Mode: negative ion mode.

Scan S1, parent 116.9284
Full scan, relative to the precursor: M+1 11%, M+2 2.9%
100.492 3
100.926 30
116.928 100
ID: Reads as inorganic or metal-containing ion. A better scan would help confirm this. It comes off at 11.1 min.

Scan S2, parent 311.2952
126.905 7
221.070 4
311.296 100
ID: Composition C20H39O2-; not identified further. A better scan would help confirm this. It comes off at 11.1 min.

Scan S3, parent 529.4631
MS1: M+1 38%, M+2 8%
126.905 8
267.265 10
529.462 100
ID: Best ion formula, uncertain: C35H61O3-. A better scan would help confirm this. It comes off at 11.1 min.

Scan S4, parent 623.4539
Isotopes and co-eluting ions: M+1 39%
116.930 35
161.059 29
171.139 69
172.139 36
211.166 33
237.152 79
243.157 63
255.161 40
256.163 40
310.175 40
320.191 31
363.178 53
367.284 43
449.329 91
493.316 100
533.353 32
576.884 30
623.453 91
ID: Best ion formula, uncertain: C36H63O8-. A better scan would help confirm this. It comes off at 11.1 min.

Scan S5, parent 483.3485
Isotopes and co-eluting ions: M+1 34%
117.002 8
119.810 9
185.061 100 C12H9O2-
186.063 13
ID: Ion C31H47O4-, likely [M-H]- of C31H48O4; structure open. Likely class: Prenol lipids. It comes off at 11.1 min.

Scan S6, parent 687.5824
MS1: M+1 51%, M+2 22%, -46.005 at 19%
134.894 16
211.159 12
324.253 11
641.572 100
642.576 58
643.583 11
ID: Reads as inorganic or metal-containing ion. It comes off at 11.1 min.

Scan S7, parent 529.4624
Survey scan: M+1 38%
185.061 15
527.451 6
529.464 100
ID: Best ion formula, uncertain: C35H61O3-. A better scan would help confirm this. It comes off at 11.1 min.

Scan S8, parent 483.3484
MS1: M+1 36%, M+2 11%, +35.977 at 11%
185.060 100 C12H9O2-
399.325 12
ID: Ion C31H47O4-, likely [M-H]- of C31H48O4; structure open. Likely class: Prenol lipids. A better scan would help confirm this. It comes off at 11.2 min.

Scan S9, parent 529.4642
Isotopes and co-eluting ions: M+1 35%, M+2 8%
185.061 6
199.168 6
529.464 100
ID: Best ion formula, uncertain: C35H61O3-. A better scan would help confirm this. It comes off at 11.2 min.

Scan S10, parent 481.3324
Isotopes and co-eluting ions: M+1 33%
185.061 100 C12H9O2-
186.065 12
340.782 4
481.326 6
ID: Best ion formula, uncertain: C31H45O4-. Likely class: Prenol lipids. It comes off at 11.3 min.
Structure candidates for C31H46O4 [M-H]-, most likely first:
- 0.15 CC1=C(C=CC(C)(CCCC(C)CCCC(C)CCCC(C)C)OO)C(=O)c2ccccc2C1=O
- 0.85 none of these

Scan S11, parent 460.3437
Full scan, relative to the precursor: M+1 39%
138.056 100 C7H8NO2-
139.057 5
151.079 6
163.073 5
164.036 16 C8H6NO3-
191.070 5 C11H11O3-
419.352 8
460.341 34 precursor
ID: Best ion formula, uncertain: C28H46NO4-. It comes off at 11.3 min.
Structure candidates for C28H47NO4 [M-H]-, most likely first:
- 0.45 CC(=CCOC(=O)CCC1=C(C)C(O)=NC1=O)CCCC(C)CCCC(C)CCCC(C)C
- 0.55 none of these

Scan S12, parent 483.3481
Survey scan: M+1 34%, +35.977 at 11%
157.750 3
185.061 100 C12H9O2-
186.065 20
ID: Composition C31H47O4-; not identified further. A better scan would help confirm this. It comes off at 11.3 min.

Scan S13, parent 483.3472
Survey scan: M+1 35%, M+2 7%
152.884 6
182.039 6
185.060 100 C12H9O2-
186.065 21
ID: Best ion formula, uncertain: C31H47O4-. Likely class: Prenol lipids. It comes off at 11.3 min.

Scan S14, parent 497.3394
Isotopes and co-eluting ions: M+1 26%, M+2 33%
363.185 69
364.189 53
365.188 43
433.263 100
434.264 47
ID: Best ion formula, uncertain: C29H50ClO4-. Another ion of the same compound would help confirm this. Much of the strong signal is not assigned to this ion. It comes off at 11.4 min.

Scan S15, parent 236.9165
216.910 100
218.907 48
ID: Reads as inorganic or metal-containing ion. A better scan would help confirm this. It comes off at 11.5 min.

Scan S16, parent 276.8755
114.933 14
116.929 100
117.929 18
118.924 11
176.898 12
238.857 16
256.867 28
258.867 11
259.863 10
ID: Reads as inorganic or metal-containing ion. It comes off at 11.7 min.

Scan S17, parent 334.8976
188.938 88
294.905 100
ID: Reads as inorganic or metal-containing ion. It comes off at 12.0 min.

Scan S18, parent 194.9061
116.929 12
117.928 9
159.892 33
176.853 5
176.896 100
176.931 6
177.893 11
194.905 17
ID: Reads as inorganic or metal-containing ion. It comes off at 12.0 min.

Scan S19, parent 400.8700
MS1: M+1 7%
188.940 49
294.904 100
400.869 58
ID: Reads as inorganic or metal-containing ion. A better scan would help confirm this. It comes off at 12.0 min.

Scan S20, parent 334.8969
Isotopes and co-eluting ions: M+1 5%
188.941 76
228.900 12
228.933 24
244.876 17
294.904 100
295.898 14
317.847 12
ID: Reads as inorganic or metal-containing ion. It comes off at 12.1 min.

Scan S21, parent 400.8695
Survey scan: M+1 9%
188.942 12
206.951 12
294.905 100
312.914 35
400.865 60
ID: Reads as inorganic or metal-containing ion. It comes off at 12.2 min.

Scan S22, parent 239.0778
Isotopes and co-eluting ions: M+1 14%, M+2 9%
221.067 100 C8H13O7-
222.071 31
239.077 14 precursor
ID: Ion C8H15O8-, likely [M-H]- of C8H16O8; structure open. A better scan would help confirm this. It comes off at 13.7 min.

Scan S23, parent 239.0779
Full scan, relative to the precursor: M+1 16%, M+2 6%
100.924 7
134.955 11
152.968 18 C2HO8-
205.040 6
221.067 100 C8H13O7-
222.068 18
223.051 7
ID: Ion C8H15O8-, likely [M-H]- of C8H16O8; structure open. A better scan would help confirm this. It comes off at 13.7 min.

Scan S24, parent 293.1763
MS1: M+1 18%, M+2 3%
188.940 19
191.140 3
192.116 6
220.148 67 C14H20O2-•
221.155 100 C14H21O2-
222.158 15
236.107 36
237.110 15
ID: Tentatively CC(C)(C)C1=CC(O)(CCC(=O)O)C=C(C(C)(C)C)C1=O or a related isomer (C17H26O4, [M-H]-). It comes off at 13.7 min.
Structure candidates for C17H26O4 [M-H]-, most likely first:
- 0.33 CC(C)(C)C1=CC(O)(CCC(=O)O)C=C(C(C)(C)C)C1=O
- 0.10 2-(3,5-ditert-butyl-4-hydroxyphenoxy)propanoic acid, CC(Oc1cc(C(C)(C)C)c(O)c(C(C)(C)C)c1)C(=O)O
- 0.57 none of these

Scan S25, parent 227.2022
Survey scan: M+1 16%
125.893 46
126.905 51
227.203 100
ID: Composition C14H27O2-; not identified further. A better scan would help confirm this. It comes off at 14.7 min.

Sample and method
Species: Asparagopsis taxiformis
Mass spectrometer: Bruker timsTOF
Run details: sampling year: 2021; time: Fall; material: gametophyte thalli; site: Rosh Hanikra; month: 10; temp: 27
Title: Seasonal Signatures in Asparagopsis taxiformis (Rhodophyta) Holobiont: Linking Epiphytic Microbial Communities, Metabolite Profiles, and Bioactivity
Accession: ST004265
